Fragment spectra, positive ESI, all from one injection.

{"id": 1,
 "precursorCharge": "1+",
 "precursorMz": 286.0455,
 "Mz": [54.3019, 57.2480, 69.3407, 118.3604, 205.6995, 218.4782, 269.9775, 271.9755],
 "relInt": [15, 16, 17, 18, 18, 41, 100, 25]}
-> Reads as inorganic or metal-containing ion. A better scan would help confirm this. Retention 15.8 min.

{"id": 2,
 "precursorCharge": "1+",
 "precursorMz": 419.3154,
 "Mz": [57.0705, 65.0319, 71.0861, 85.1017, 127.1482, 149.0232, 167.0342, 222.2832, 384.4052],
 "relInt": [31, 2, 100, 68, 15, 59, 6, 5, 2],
 "assignment": ["C4H9+", "", "C5H11+", "C6H13+", "C9H19+", "C8H5O3+", "C8H7O4+", "", ""]}
-> Likely formula C26H42O4 ([M+H]+, ion C26H43O4+). Class: Benzene and substituted derivatives. Retention 15.7 min.
Possible structures for C26H42O4 [M+H]+ (probability): Diisononyl phthalate, CC(C)CCCCCCOC(=O)c1ccccc1C(=O)OCCCCCCC(C)C: 0.30; Bis(3,5,5-trimethylhexyl) phthalate, CC(CCOC(=O)c1ccccc1C(=O)OCCC(C)CC(C)(C)C)CC(C)(C)C: 0.05; bis(2,4-dimethylheptyl) benzene-1,2-dicarboxylate, CCCC(C)CC(C)COC(=O)c1ccccc1C(=O)OCC(C)CC(C)CCC: 0.03; something else: 0.62

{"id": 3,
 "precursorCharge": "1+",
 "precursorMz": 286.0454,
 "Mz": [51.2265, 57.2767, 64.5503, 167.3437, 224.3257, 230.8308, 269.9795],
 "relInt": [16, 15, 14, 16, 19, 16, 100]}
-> Reads as inorganic or metal-containing ion. A better scan would help confirm this. Retention 16.0 min.

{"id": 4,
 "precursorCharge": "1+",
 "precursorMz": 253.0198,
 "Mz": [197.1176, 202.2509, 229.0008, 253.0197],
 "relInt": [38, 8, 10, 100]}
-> Probably not a sample metabolite as such: iron adduct ion, FeC7H17O4S+. A better scan would help confirm this. Retention 15.9 min.

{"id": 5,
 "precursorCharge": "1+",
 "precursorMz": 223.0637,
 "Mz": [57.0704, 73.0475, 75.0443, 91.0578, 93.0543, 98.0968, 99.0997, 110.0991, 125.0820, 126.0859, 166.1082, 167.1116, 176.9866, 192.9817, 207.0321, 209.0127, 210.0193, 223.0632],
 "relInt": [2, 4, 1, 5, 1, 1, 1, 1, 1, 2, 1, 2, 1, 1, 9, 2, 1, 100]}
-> Reads as siloxane background ion. Retention 15.9 min.

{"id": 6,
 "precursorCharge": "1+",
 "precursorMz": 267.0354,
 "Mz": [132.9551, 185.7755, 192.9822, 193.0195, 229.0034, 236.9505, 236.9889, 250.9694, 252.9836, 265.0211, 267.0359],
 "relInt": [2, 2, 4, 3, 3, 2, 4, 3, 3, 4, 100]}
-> Reads as metal adduct ion. A better scan would help confirm this. Retention 15.9 min.

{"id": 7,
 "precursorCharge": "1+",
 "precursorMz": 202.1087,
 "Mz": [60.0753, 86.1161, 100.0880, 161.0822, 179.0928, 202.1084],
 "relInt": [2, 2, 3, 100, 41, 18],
 "assignment": ["", "", "", "C8H9N4+ (loss of C2H3N)", "", "C10H12N5+ precursor"]}
-> Best ion formula, uncertain: C10H12N5+. Retention 15.7 min.

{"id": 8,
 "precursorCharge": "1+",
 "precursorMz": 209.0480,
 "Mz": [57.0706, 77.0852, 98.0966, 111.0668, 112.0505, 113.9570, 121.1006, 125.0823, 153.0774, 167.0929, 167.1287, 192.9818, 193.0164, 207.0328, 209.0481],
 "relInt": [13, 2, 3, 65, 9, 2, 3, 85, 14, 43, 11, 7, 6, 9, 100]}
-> Reads as metal adduct ion. A better scan would help confirm this. Retention 15.9 min.

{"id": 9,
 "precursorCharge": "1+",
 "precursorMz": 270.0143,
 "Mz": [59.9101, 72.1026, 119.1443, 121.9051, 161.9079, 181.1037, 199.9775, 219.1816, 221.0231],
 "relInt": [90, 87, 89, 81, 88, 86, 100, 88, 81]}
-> Reads as metal adduct ion. A better scan would help confirm this. Retention 16.0 min.

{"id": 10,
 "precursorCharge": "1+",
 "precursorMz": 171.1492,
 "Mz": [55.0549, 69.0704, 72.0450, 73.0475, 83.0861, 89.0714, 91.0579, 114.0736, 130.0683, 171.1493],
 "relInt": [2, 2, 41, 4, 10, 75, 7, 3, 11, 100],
 "assignment": ["", "", "C3H6NO+ (loss of C6H13N)", "", "C6H11+ (loss of C3H8N2O)", "C3H9N2O+ (loss of C6H10)", "", "", "", "C9H19N2O+ precursor"]}
-> Likely formula C9H18N2O ([M+H]+, ion C9H19N2O+). Retention 15.9 min.
Possible structures for C9H18N2O [M+H]+ (probability): 3-Cyclohexyl-1,1-dimethylurea, CN(C)C(=O)NC1CCCCC1: 0.15; something else: 0.85

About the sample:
MS platform: Q Exactive HF
Preparation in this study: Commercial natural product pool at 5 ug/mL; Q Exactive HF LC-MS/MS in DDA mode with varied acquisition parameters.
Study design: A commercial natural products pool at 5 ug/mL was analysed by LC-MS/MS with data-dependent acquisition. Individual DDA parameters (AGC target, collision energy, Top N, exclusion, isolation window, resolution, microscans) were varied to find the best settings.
Sample metadata: dose: 5 ug/mL; material: commercial natural products pool; method: DDA, NCE 20
Title: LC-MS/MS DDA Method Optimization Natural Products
Tags: Natural compounds, Parameters, DDA
